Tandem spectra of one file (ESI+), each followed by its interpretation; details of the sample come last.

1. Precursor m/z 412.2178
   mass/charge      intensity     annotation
        81.034              5       C5H5O+
        83.086             10       C6H11+
        85.029            100      C4H5O2+
        97.029             60      C5H5O2+
       101.096              5      C6H13O+
       109.029              5      C6H5O2+
       115.039             39      C5H7O3+
       127.039             42      C6H7O3+
       133.049             34      C5H9O4+
       139.075              4     C8H11O2+
       145.049             59      C6H9O4+
       163.060             11     C6H11O5+
       184.073              4
       223.061              5 C11H11O5+ (C6H23NO5 lost)
       241.071              9
       259.081             10
Annotation: Likely 3-Hexenylvicianoside, CCC=CCCOC1OC(COC2OCC(O)C(O)C2O)C(O)C(O)C1O or a close isomer (C17H30O10, [M+NH4]+). Class: Fatty Acyls. Confidence 0.75. Elutes at 129 s.
Ranked candidates for C17H30O10 [M+NH4]+: 3-Hexenylvicianoside, CCC=CCCOC1OC(COC2OCC(O)C(O)C2O)C(O)C(O)C1O (40%); CCC=CCCOC1OC(COC2OC(CO)C(O)C2O)C(O)C(O)C1O (9%); CCC=CCCOC1OC(COC2OCC(O)(CO)C2O)C(O)C(O)C1O (4%); other (47%)

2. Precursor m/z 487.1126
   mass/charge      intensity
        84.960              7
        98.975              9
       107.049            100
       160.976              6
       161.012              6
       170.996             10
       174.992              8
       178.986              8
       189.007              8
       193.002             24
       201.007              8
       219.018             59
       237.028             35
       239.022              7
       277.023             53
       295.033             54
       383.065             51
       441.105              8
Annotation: Candidate ion formulas, none certain: C20H24ClN2O10+ (score 0.08, explains 91%). Elutes at 88 s.

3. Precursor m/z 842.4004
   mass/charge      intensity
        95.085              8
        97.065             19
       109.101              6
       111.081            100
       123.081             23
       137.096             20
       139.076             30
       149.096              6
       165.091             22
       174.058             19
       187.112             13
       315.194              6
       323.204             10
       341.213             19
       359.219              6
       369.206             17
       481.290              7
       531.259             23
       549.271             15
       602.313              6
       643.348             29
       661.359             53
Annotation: Small ions: 149.096 C10H13O+, 137.096 C9H13O+, 123.081 C8H11O+, 111.081 C7H11O+, 109.101 C8H13+, 97.065 C6H9O+, 95.085 C7H11+. Elutes at 159 s.

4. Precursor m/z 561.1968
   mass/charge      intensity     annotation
       165.914              3
       289.849              4
       334.070              4   C16H14O8+•
       399.141             35 C20H24NaO7+ (C6H10O5 lost)
       407.450              3
       531.183             16 C25H32NaO11+ (CH2O lost)
       561.194            100 C26H34NaO12+ (precursor)
Annotation: Ion formula C26H34NaO12+; adduct and structure open. A better scan would help confirm this. Confidence 0.90. Elutes at 120 s.
Ranked candidates for C26H34O12 [M+Na]+: Diosbulbinoside F, COC(=O)C1CC(O)CC2C1=C(OC1OC(CO)C(O)C(O)C1O)CC1C(=O)OC(c3ccoc3)CC12C (11%); other (89%)

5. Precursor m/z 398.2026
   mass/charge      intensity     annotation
        85.029            100      C4H5O2+
        97.029             63      C5H5O2+
        99.044              5      C5H7O2+
       115.039             31      C5H7O3+
       123.080              5      C8H11O+
       127.039             48      C6H7O3+
       133.050             36      C5H9O4+
       145.050             96      C6H9O4+
       163.060             26     C6H11O5+
       167.128              5
       183.101              7    C10H15O3+
       195.101              8    C11H15O3+
       201.076             32 C9H13O5+ (C7H19NO5 lost)
       201.111              4
       213.113              8 C11H17O4+ (C5H15NO6 lost)
       259.082              7
       277.091              5
       295.103             10 C11H19O9+ (C5H13NO lost)
       341.898              7
       382.258              5
Annotation: Tentatively C=C(C)CCOC1OC(COC2OCC(O)C(O)C2O)C(O)C(O)C1O or a related isomer (C16H28O10, [M+NH4]+). Class: Fatty Acyls. Confidence 0.52. Elutes at 100 s.
Ranked candidates for C16H28O10 [M+NH4]+: C=C(C)CCOC1OC(COC2OCC(O)C(O)C2O)C(O)C(O)C1O (8%); C=C(C)CCOC1OC(COC2OC(CO)C(O)C2O)C(O)C(O)C1O (5%); CCC=CCOC1OC(COC2OCC(O)C(O)C2O)C(O)C(O)C1O (5%); other (82%)

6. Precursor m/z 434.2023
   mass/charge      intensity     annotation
        85.029              4      C4H5O2+
       103.054              8        C8H7+
       119.049              4       C8H7O+
       131.049            100       C9H7O+
       137.060             16      C8H9O2+
       148.052              8
       151.075             11     C9H11O2+
       163.075             97    C10H11O2+
       166.062             16    C9H10O3+•
       181.086             44    C10H13O3+
       237.112             14 C13H17O4+ (C6H15NO6 lost)
       255.123             44 C13H19O5+ (C6H13NO5 lost)
Annotation: Tentatively COc1cc(C=CCO)ccc1OC(CO)COC1OC(CO)C(O)C(O)C1O or a related isomer (C19H28O10, [M+NH4]+). Confidence 0.52. Elutes at 107 s.
Ranked candidates for C19H28O10 [M+NH4]+: COc1cc(C=CCO)ccc1OC(CO)COC1OC(CO)C(O)C(O)C1O (28%); COc1cc(C=CCOC(CO)COC2OC(CO)C(O)C(O)C2O)ccc1O (13%); other (59%)

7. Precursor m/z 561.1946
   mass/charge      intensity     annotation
       113.021              3    C3H6NaO3+
       161.886              2
       185.042              8   C6H10NaO5+
       201.037              6   C6H10NaO6+
       202.060             11 C10H11NaO3+•
       203.053             15   C6H12NaO6+
       360.249              2
       561.194            100 C26H34NaO12+ (precursor)
Annotation: Tentatively COc1cc(C(OC2OC(CO)C(O)C(O)C2O)C(CO)Oc2ccc(C=CCO)cc2OC)ccc1O or a related isomer (C26H34O12, [M+Na]+). Class: Organooxygen compounds. Confidence 0.53. Elutes at 132 s.
Ranked candidates for C26H34O12 [M+Na]+: COc1cc(C(OC2OC(CO)C(O)C(O)C2O)C(CO)Oc2ccc(C=CCO)cc2OC)ccc1O (23%); COc1ccc(C(OC2OC(CO)C(O)C(O)C2O)C(CO)Oc2ccc(C=CCO)cc2OC)cc1O (10%); Citrusin A, COc1cc(C=CCO)ccc1OC(CO)C(O)c1ccc(OC2OC(CO)C(O)C(O)C2O)c(OC)c1 (6%); COc1cc(C(O)C(COC2OC(CO)C(O)C(O)C2O)Oc2ccc(C=CCO)cc2OC)ccc1O (5%); other (56%)

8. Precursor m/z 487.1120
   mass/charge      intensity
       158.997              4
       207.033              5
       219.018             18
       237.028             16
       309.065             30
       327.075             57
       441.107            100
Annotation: Reads as metal adduct ion. Confidence 0.55. Elutes at 110 s.

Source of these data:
Sample origin: Cucumis melo
Mass spectrometer: Q Exactive
Material: root
Treatment: Bacillus FZB42
Study: bacterized plants
